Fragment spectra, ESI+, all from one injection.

{"Id": "S1", "ParentMz": 601.5178, "Charge": "1+", "peaks": [[91.0540,4,"C7H7+"],[93.0697,17,"C7H9+"],[95.0853,58,"C7H11+"],[97.1009,18,"C7H13+"],[105.0697,5,"C8H9+"],[107.0854,16,"C8H11+"],[109.1011,43,"C8H13+"],[111.0803,4,"C7H11O+"],[111.1167,8,"C8H15+"],[119.0855,6,"C9H11+"],[121.1011,32,"C9H13+"],[123.1168,22,"C9H15+"],[133.1012,9,"C10H13+"],[135.1169,31,"C10H15+"],[137.1325,12,"C10H17+"],[147.1171,9,"C11H15+"],[149.1325,16,"C11H17+"],[151.1482,7,"C11H19+"],[161.1326,8,"C12H17+"],[163.1481,11,"C12H19+"],[165.1639,5,"C12H21+"],[175.1479,8,"C13H19+"],[245.2266,7,"C18H29+"],[247.2423,8,"C18H31+"],[263.2370,18,"C18H31O+"],[265.2527,15,"C18H33O+"],[545.4931,8,"C36H65O3+"],[601.5188,100,"precursor"]]}
Assignment: C39H69O4+; most likely C39H70O5 as [M+H-H2O]+. No structure assigned. Estimated probability 0.85. Eluted at 27.9 min.

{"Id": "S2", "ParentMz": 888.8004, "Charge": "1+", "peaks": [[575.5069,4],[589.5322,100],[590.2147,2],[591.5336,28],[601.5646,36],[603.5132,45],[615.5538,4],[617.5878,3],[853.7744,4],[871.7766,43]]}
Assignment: The ion is C56H106NO6+. Eluted at 27.9 min.

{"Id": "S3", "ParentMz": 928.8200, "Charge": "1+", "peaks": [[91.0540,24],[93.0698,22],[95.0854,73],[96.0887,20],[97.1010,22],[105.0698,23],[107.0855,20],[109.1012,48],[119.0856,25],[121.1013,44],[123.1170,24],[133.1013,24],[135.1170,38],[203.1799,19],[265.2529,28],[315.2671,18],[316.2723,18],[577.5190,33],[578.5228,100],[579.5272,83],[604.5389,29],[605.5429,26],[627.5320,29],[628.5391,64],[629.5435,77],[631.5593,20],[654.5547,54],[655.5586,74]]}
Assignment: The ion is C59H108NO6+. The selected precursor is its M+2 isotope peak. Eluted at 28.0 min.

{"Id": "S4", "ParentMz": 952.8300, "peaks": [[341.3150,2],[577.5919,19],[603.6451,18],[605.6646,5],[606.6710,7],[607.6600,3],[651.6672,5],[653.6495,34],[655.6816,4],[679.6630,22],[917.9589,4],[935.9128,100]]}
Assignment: Best ion formula, uncertain: C61H110NO6+. This scan alone may not settle the call. Much of the strong signal is not assigned to this ion. Eluted at 28.0 min.

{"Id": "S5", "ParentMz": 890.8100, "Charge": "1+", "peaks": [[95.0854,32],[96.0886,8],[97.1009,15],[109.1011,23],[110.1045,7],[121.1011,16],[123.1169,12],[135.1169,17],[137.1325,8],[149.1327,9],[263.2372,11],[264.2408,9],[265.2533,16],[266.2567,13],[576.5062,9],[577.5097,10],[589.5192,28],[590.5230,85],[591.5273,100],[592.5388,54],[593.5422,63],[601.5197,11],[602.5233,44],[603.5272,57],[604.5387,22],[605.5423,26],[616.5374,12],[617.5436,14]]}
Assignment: Best ion formula, uncertain: C56H106NO6+. The selected precursor is its M+2 isotope peak. Eluted at 28.0 min.

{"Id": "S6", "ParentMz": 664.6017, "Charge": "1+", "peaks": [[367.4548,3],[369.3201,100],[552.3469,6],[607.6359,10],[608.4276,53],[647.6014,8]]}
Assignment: Best ion formula, uncertain: C45H78NO2+. This scan alone may not settle the call. Much of the strong signal is not assigned to this ion. Eluted at 28.0 min.

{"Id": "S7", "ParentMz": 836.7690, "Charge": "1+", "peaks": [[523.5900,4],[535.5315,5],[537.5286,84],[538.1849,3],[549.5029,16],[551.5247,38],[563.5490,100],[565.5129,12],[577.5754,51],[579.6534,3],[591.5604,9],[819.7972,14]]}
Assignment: Best ion formula, uncertain: C52H102NO6+. Eluted at 28.1 min.

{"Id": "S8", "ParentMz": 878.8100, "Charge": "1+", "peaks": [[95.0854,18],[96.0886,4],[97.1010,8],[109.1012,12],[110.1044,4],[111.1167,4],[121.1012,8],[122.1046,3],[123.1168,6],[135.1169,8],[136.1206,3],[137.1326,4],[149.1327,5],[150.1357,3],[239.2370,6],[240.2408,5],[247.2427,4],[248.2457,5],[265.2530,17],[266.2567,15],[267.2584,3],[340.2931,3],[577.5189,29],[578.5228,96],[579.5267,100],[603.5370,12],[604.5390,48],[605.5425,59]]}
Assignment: Best ion formula, uncertain: C55H106NO6+. The selected precursor is its M+2 isotope peak. Eluted at 28.1 min.

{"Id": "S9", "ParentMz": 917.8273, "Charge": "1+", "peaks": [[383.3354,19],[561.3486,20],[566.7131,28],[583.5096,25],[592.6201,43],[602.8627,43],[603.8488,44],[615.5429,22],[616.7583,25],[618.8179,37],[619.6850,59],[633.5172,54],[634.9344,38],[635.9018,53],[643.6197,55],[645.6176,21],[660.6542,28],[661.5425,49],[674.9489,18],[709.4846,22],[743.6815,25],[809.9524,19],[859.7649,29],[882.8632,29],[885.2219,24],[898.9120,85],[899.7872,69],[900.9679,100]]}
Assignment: Best ion formula, uncertain: C57H109N2O6+. Another ion of the same compound would help confirm this. Eluted at 28.2 min.

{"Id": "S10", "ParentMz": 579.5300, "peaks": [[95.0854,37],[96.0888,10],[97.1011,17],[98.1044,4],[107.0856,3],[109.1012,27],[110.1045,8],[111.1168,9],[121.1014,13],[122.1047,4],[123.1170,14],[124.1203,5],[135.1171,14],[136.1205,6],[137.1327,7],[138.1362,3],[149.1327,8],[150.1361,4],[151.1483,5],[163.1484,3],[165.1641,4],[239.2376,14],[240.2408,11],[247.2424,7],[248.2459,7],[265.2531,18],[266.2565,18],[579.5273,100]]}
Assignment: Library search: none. Formula: undetermined. Fragments with one fitting formula: 165.1641 C12H21+, 163.1484 C12H19+, 151.1483 C11H19+, 149.1327 C11H17+, 137.1327 C10H17+, 135.1171 C10H15+, 123.1170 C9H15+, 121.1014 C9H13+, 111.1168 C8H15+, 109.1012 C8H13+, 107.0856 C8H11+, 97.1011 C7H13+, 95.0854 C7H11+. Eluted at 28.2 min.

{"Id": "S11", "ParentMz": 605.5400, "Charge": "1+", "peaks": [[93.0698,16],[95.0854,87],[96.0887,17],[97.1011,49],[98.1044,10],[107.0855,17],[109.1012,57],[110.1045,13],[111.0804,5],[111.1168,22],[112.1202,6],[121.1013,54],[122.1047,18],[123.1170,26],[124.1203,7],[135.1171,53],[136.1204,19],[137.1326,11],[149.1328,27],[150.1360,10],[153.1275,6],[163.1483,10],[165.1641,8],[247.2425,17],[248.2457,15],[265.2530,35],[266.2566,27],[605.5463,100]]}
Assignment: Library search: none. Ranked ion formulas (unconfirmed): C41H69N2O+ 0.20. Fragments with one fitting formula: 165.1641 C12H21+, 163.1483 C12H19+, 153.1275 C10H17O+, 149.1328 C11H17+, 137.1326 C10H17+, 135.1171 C10H15+, 123.1170 C9H15+, 121.1013 C9H13+, 111.1168 C8H15+, 111.0804 C7H11O+, 109.1012 C8H13+, 107.0855 C8H11+, 97.1011 C7H13+, 95.0854 C7H11+, 93.0698 C7H9+. Eluted at 28.2 min.

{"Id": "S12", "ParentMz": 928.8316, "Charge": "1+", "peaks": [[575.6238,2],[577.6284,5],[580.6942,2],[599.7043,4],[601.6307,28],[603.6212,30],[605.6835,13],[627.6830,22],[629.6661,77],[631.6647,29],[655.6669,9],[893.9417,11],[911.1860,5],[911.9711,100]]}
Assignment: Best ion formula, uncertain: C59H110NO6+. This scan alone may not settle the call. Eluted at 28.3 min.

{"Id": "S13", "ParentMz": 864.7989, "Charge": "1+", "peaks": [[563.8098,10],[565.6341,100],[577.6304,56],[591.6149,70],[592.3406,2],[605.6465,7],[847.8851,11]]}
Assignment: The ion is C54H106NO6+. This scan alone may not settle the call. Eluted at 28.3 min.

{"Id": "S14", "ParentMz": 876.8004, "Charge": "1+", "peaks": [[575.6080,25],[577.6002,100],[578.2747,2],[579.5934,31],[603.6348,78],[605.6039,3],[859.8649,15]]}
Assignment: Best ion formula, uncertain: C55H106NO6+. This scan alone may not settle the call. Eluted at 28.4 min.

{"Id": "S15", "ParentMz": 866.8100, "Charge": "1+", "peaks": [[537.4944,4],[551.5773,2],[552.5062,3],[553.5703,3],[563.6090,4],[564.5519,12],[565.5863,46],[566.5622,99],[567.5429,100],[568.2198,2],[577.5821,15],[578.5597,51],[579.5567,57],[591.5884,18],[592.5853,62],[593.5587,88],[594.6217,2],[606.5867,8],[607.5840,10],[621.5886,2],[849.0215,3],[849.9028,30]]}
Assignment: Best ion formula, uncertain: C54H106NO6+. The selected precursor is its M+2 isotope peak. Eluted at 28.4 min.

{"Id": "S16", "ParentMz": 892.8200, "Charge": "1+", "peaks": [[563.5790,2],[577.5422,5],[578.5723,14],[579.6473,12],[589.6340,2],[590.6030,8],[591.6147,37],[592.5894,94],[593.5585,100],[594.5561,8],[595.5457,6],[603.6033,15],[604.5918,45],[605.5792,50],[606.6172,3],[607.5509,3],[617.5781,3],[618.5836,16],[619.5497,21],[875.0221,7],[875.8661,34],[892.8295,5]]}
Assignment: Best ion formula, uncertain: C56H108NO6+. The selected precursor is its M+2 isotope peak. Eluted at 28.4 min.

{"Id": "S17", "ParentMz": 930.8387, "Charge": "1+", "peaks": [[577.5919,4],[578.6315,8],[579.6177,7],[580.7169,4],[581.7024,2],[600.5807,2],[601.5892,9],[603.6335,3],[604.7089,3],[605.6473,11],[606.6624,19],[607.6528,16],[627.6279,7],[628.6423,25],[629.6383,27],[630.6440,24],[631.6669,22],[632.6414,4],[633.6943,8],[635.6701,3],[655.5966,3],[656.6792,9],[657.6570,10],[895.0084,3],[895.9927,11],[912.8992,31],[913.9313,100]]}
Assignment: The ion is C59H110NO6+. The selected precursor is its M+2 isotope peak. Eluted at 28.4 min.

{"Id": "S18", "ParentMz": 671.5735, "Charge": "1+", "peaks": [[95.0852,2],[135.1171,3],[147.1171,5,"C11H15+"],[149.1326,3],[161.1325,4,"C12H17+"],[175.1486,3],[243.2105,2],[303.2298,98,"C18H32NaO2+"],[369.3521,16,"C27H45+"],[671.5747,100,"precursor"]]}
Assignment: Tentatively the lipid CE 18:2 (C45H76O2, [M+Na]+). Estimated probability 0.58. Eluted at 28.5 min.

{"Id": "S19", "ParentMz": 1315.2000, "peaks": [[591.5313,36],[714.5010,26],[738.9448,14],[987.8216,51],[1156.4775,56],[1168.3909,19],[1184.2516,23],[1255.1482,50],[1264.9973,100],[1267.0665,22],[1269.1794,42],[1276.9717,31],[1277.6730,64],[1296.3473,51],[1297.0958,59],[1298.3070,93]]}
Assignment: The ion is C90H156NO4+. Another ion of the same compound would help confirm this. Eluted at 28.6 min.

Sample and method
Species: Homo sapiens
MS platform: LTQ Velos ETD
Study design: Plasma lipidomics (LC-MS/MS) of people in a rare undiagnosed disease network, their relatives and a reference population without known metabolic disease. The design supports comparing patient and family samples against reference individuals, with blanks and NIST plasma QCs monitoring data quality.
Material: blood plasma
Method: LC-MS/MS lipidomics positive mode
Clinical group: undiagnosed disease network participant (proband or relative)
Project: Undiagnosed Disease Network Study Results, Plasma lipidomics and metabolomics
